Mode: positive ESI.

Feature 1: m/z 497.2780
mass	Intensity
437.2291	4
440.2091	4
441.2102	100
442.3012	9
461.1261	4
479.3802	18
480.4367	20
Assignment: The ion is C28H43NaO4P+. Another ion of the same compound would help confirm this. Some main peaks are unassigned, so the spectrum may be mixed. Eluted at 86.5 min.

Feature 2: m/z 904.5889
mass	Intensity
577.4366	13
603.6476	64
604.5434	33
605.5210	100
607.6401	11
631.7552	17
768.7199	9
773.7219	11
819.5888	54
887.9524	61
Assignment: Tentative composition C47H87NO13P+. Confidence 0.64. Eluted at 87.5 min.
Peak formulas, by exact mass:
  819.5888 C47H81NO10+•
  607.6401 C41H83O2+
  604.5434 C35H75NO4P+
  577.4366 C35H62O4P+

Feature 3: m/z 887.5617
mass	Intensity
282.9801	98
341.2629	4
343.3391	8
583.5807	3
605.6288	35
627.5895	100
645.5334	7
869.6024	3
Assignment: A weak lead: PI 38:4, C47H83O13P, [M+H]+. A better scan would help confirm this. Confidence 0.66. Eluted at 85.7 min.

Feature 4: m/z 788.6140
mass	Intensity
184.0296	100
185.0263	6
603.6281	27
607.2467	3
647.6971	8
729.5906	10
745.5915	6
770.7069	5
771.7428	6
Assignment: Ion C44H87NO8P+, likely [M+H]+ of C44H86NO8P; structure open. A better scan would help confirm this. Confidence 0.76. Eluted at 85.3 min.

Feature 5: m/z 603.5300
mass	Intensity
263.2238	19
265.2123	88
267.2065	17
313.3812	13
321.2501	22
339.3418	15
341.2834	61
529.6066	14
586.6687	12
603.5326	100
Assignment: Tentative composition C39H71O4+. A better scan would help confirm this. Some main peaks are unassigned, so the spectrum may be mixed. Eluted at 85.5 min.

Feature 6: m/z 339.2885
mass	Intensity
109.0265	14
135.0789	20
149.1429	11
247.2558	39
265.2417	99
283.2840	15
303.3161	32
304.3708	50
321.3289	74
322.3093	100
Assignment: The ion is C21H39O3+. A better scan would help confirm this. Some main peaks are unassigned, so the spectrum may be mixed. Eluted at 87.5 min.

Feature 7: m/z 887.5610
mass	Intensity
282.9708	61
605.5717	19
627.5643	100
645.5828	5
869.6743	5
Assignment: Likely the lipid PI 38:4 (C47H83O13P, [M+H]+). A better scan would help confirm this. Confidence 0.74. Eluted at 84.6 min.
Peak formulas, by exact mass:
  645.5828 C42H77O4+

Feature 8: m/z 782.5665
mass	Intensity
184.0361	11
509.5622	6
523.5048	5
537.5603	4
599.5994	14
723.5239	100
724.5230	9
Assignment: Tentative composition C44H81NO8P+. A better scan would help confirm this. Eluted at 84.1 min.

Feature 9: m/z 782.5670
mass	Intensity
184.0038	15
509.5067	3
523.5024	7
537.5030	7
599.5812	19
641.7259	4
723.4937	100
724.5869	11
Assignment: A weak lead: PC 34:1, C42H82NO8P, [M+Na]+. Confidence 0.67. Eluted at 85.9 min.
Peak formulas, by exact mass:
  723.4937 C39H73NaO8P+ (C3H9N lost)

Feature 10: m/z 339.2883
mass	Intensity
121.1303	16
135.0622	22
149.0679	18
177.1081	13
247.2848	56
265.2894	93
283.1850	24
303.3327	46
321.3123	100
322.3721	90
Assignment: Tentative composition C21H39O3+. A better scan would help confirm this. Some main peaks are unassigned, so the spectrum may be mixed. Eluted at 84.3 min.

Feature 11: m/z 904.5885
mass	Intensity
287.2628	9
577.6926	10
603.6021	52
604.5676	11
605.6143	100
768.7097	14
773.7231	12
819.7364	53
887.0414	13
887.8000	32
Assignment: Tentative composition C47H87NO13P+. Confidence 0.57. Eluted at 84.2 min.
Peak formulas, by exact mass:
  604.5676 C39H74NO3+

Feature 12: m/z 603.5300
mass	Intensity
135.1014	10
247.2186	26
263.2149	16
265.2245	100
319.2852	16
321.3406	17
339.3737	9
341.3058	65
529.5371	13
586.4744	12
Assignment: Tentative composition C39H71O4+. A better scan would help confirm this. Eluted at 84.5 min.

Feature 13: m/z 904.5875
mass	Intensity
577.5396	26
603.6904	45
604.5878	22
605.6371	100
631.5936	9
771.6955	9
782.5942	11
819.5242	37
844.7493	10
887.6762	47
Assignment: Tentative composition C47H87NO13P+. Eluted at 86.4 min.

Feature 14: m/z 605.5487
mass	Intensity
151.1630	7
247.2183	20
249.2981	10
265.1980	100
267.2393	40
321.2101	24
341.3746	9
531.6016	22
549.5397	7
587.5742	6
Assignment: The ion is C39H73O4+. A better scan would help confirm this. Some main peaks are unassigned, so the spectrum may be mixed. Eluted at 87.1 min.

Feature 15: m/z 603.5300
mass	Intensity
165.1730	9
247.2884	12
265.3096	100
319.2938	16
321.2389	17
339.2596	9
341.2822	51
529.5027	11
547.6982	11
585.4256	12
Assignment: The ion is C39H71O4+. A better scan would help confirm this. Some main peaks are unassigned, so the spectrum may be mixed. Eluted at 87.7 min.

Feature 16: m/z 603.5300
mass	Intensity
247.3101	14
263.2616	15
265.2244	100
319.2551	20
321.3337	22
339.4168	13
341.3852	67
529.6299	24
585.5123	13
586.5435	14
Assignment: Tentative composition C39H71O4+. A better scan would help confirm this. Some main peaks are unassigned, so the spectrum may be mixed. Eluted at 86.6 min.

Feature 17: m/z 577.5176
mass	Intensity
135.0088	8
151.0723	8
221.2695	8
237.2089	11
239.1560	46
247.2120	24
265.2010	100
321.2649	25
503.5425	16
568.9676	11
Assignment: The ion is C37H69O4+. A better scan would help confirm this. Some main peaks are unassigned, so the spectrum may be mixed. Eluted at 84.0 min.

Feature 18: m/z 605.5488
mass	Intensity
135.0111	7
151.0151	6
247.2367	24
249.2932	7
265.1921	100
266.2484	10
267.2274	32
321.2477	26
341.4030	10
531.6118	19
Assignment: The ion is C39H73O4+. A better scan would help confirm this. Some main peaks are unassigned, so the spectrum may be mixed. Eluted at 84.9 min.

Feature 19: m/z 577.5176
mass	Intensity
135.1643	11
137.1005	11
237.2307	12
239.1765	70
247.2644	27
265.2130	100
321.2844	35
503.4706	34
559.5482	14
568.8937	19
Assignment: Tentative composition C37H69O4+. Some main peaks are unassigned, so the spectrum may be mixed. Eluted at 87.3 min.

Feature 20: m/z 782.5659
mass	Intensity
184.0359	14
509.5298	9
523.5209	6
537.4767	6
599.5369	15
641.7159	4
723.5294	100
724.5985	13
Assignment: Likely the lipid PC 34:1 (C42H82NO8P, [M+Na]+). A better scan would help confirm this. Confidence 0.90. Eluted at 87.4 min.
Peak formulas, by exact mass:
  509.5298 C34H69O2+

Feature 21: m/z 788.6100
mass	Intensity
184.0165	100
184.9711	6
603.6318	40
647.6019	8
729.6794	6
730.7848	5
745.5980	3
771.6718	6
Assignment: A weak lead: PC 36:1, C44H86NO8P, [M+H]+. A better scan would help confirm this. Confidence 0.57. Eluted at 86.4 min.
Peak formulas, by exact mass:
  184.0165 C7H7NO3P+

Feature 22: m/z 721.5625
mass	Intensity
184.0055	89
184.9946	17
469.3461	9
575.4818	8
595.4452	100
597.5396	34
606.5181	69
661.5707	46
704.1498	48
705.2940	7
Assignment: A weak lead: SM 37:4;O2, C42H79N2O6P, [M+H-H2O]+. A better scan would help confirm this. Confidence 0.67. Eluted at 85.6 min.
Peak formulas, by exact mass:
  595.4452 C35H64O5P+ (C7H14N2 lost)
  469.3461 C27H50O4P+

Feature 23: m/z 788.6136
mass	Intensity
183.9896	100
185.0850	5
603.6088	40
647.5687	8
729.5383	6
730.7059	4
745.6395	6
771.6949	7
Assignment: Tentative composition C44H87NO8P+. Some main peaks are unassigned, so the spectrum may be mixed. Eluted at 87.5 min.

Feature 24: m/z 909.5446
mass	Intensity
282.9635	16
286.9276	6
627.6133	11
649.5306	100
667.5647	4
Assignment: Ion C49H82O13P+, likely [M+H]+ of C49H81O13P; structure open. A better scan would help confirm this. Confidence 0.71. Eluted at 86.1 min.

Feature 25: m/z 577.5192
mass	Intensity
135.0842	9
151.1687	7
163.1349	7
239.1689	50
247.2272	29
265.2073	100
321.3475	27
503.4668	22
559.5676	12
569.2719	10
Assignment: Tentative composition C37H69O4+. A better scan would help confirm this. Some main peaks are unassigned, so the spectrum may be mixed. Eluted at 86.2 min.

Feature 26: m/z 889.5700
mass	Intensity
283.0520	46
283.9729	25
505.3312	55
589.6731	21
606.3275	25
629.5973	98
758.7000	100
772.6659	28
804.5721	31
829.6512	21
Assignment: Tentative composition C47H84O13P+. The selected precursor is its M+2 isotope peak. Eluted at 86.8 min.

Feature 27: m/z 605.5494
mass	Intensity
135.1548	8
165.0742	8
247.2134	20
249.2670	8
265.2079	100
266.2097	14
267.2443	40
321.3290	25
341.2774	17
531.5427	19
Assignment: The ion is C39H73O4+. A better scan would help confirm this. Some main peaks are unassigned, so the spectrum may be mixed. Eluted at 83.9 min.

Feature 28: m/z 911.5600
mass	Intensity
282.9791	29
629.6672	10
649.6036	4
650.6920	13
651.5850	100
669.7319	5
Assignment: A weak lead: PI 38:3, C47H85O13P, [M+Na]+. A better scan would help confirm this. Confidence 0.64. Eluted at 84.7 min.

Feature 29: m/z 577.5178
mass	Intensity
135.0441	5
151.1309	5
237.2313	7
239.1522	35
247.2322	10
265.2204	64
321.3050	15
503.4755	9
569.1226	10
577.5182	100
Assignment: Tentative composition C37H69O4+. A better scan would help confirm this. Some main peaks are unassigned, so the spectrum may be mixed. Eluted at 85.1 min.

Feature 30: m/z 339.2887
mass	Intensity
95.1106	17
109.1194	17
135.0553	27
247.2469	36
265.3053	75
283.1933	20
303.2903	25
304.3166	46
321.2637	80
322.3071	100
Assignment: The ion is C21H39O3+. A better scan would help confirm this. Some main peaks are unassigned, so the spectrum may be mixed. Eluted at 85.4 min.

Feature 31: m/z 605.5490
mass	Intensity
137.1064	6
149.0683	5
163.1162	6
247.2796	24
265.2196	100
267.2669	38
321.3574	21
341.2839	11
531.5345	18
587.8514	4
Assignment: Tentative composition C39H73O4+. Eluted at 86.0 min.

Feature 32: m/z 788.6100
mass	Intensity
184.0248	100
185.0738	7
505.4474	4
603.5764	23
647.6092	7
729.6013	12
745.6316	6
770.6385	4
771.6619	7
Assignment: A weak lead: PC 36:1, C44H86NO8P, [M+H]+. A better scan would help confirm this. Confidence 0.51. Eluted at 84.3 min.
Peak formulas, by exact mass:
  647.6092 C39H84O4P+ (C5H3NO4 lost)
  603.5764 C43H73N+•
  184.0248 C7H6NO5+

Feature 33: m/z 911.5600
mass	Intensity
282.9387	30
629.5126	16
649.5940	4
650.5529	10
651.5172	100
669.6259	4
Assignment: Likely the lipid PI 40:6 (C49H83O13P, [M+H]+). A better scan would help confirm this. Confidence 0.71. Eluted at 87.2 min.
Peak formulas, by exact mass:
  649.5940 C45H77O2+
  629.5126 C40H69O5+

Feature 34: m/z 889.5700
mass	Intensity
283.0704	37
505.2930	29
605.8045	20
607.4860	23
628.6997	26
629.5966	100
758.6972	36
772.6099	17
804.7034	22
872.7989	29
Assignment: Tentative composition C47H84O13P+. The selected precursor is its M+2 isotope peak. Eluted at 85.4 min.

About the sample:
Source: Homo sapiens
Acquired on: LTQ Orbitrap Velos
Preparation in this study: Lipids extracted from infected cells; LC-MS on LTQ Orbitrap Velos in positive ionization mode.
Dose: MOI 5
Treatment: icSARS-CoV infection
Time: 12 h post-infection
Material: cells
Method: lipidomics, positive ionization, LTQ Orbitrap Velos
Strain: 2B4
Project: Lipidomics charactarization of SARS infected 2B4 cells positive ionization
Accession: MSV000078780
